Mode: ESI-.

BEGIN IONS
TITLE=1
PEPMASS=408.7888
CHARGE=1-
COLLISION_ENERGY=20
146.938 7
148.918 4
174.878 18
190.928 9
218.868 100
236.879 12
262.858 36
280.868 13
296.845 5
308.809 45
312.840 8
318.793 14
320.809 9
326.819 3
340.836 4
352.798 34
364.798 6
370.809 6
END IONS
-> Likely inorganic or metal-containing ion. RT 5 s.

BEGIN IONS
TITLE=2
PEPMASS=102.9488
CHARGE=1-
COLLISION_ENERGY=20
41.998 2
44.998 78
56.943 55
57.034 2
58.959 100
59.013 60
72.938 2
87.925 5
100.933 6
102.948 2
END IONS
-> Neutral losses: CO2 to 58.959, CH2O2 to 56.943. No formula scored well. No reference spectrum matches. RT 5 s.

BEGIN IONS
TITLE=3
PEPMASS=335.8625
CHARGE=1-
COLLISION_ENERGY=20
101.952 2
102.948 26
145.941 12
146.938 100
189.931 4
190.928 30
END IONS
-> Likely inorganic or metal-containing ion. RT 6 s.

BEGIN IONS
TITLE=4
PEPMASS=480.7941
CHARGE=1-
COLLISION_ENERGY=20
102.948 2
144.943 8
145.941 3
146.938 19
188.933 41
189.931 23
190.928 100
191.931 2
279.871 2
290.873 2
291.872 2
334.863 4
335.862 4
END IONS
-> Likely inorganic or metal-containing ion. RT 6 s.

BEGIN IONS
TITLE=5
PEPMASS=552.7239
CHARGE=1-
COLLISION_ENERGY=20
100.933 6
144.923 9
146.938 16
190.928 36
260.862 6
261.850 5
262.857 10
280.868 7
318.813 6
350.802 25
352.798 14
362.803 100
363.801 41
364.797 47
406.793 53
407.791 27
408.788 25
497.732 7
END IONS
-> Likely inorganic or metal-containing ion. RT 6 s.

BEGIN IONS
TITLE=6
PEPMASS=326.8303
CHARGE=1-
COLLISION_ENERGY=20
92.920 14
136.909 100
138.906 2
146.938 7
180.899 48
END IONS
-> Likely inorganic or metal-containing ion. RT 6 s.

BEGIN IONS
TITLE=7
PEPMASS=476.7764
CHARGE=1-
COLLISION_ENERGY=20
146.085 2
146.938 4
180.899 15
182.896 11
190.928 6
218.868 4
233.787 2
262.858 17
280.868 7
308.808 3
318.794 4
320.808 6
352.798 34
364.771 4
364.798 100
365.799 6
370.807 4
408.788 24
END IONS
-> Likely inorganic or metal-containing ion. RT 7 s.

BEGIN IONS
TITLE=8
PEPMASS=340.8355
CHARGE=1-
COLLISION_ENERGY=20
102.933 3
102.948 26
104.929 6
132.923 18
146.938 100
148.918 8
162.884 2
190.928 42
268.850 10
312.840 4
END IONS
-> Likely inorganic or metal-containing ion. RT 8 s.

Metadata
Species: Homo sapiens
MS platform: Thermo Orbitrap Fusion Lumos Tribrid
Study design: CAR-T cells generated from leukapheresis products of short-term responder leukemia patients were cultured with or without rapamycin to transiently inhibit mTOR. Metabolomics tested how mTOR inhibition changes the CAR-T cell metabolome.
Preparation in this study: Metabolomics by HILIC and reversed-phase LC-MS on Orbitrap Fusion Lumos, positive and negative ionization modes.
Method: reversed-phase negative mode
Health: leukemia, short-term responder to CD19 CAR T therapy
Treatment: rapamycin (mTOR inhibitor)
Material: CAR-T cells
Dataset: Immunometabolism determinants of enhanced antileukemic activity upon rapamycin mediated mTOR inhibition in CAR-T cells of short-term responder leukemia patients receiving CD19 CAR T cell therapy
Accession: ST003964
